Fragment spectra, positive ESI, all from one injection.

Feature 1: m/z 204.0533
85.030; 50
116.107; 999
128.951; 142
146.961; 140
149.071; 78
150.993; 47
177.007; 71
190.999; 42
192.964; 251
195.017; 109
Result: Tentative composition C8H11KN3O+. This ion alone may not settle the call. Much of the strong signal is not assigned to this ion. Eluted at 25 s.

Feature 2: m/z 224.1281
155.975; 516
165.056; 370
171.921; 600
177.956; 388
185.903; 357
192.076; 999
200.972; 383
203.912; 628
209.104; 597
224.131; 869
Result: Neutral losses: C3H9N to 165.056. Formula: undetermined. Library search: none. Eluted at 25 s.

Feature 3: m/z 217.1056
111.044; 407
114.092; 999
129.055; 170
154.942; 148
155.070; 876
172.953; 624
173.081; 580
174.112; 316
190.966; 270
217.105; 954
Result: Tentative composition C10H17O5+. Eluted at 23 s.

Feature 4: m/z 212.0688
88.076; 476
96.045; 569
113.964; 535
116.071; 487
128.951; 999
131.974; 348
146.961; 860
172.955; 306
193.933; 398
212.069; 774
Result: Tentative composition C8H15KNO3+. This ion alone may not settle the call. Much of the strong signal is not assigned to this ion. Eluted at 25 s.

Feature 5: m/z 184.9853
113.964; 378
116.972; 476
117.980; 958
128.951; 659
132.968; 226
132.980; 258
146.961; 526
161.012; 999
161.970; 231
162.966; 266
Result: Likely inorganic or metal-containing ion. Confidence 0.80. Eluted at 24 s.

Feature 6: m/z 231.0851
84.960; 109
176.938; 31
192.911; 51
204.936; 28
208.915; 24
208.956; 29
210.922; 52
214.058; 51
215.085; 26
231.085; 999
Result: The ion is C9H12N4NaO2+. This ion alone may not settle the call. Eluted at 23 s.

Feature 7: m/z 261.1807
100.076; 41 <C5H10NO+>
114.092; 500 <C6H12NO+>
132.102; 999 <C6H14NO2+>
158.117; 232 <C8H16NO2+>
261.181; 504 <precursor>
Result: Tentative composition C12H25N2O4+. Confidence 0.85. Eluted at 22 s.

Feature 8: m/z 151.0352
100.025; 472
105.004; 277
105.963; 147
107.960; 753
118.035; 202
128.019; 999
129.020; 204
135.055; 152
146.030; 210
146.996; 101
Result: Likely magnesium adduct ion: MgC5H7N2O2+. Confidence 0.79. Eluted at 23 s.

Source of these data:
Source: Homo sapiens
Instrument: Q Exactive
Preparation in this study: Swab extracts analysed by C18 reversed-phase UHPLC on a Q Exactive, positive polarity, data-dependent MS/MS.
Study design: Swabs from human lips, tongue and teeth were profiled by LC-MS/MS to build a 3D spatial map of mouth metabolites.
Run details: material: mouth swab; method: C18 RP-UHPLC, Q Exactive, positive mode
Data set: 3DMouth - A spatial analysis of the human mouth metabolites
